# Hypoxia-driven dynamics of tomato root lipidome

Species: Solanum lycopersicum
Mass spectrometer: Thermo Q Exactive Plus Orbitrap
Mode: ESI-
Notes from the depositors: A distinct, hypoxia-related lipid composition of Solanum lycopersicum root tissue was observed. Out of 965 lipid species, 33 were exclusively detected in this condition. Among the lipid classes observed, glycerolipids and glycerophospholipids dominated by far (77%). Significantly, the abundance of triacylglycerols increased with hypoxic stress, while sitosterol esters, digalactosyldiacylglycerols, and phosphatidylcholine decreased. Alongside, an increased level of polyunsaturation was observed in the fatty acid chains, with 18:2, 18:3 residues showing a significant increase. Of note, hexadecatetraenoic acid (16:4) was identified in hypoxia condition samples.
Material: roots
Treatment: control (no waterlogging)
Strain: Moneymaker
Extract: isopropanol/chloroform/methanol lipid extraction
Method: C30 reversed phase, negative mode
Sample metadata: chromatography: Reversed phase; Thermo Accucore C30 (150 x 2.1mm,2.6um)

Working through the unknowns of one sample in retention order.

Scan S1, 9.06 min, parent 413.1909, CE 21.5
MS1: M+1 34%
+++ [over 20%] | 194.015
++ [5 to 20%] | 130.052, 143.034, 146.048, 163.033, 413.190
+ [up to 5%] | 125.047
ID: Likely formula C23H30N2O3S ([M-H]-, ion C23H29N2O3S-). Confidence 0.72.
Candidates for C23H30N2O3S [M-H]-, with the chance of each: Cc1ccc2nc(S(=O)(=O)Cc3cc(C(C)(C)C)c(O)c(C(C)(C)C)c3)[nH]c2c1 (in silico) 15%; something else 85%
Fragment ions: 163.033 C8H7N2S-; 194.015 C8H6N2O2S-•; 413.190 C23H29N2O3S- (precursor)

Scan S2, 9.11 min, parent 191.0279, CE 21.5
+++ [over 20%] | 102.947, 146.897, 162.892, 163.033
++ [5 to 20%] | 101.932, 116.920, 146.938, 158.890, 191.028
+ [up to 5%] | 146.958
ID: Likely inorganic or metal-containing ion. Confidence 0.80. The spectrum may be mixed.

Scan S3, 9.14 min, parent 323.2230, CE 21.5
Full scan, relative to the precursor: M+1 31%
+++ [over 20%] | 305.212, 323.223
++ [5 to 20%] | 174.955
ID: Likely formula C19H32O4 ([M-H]-, ion C19H31O4-). A better scan would help confirm this. Confidence 0.82.
Fragment ions: 305.212 C19H29O3- loss of H2O; 323.223 C19H31O4- (precursor)
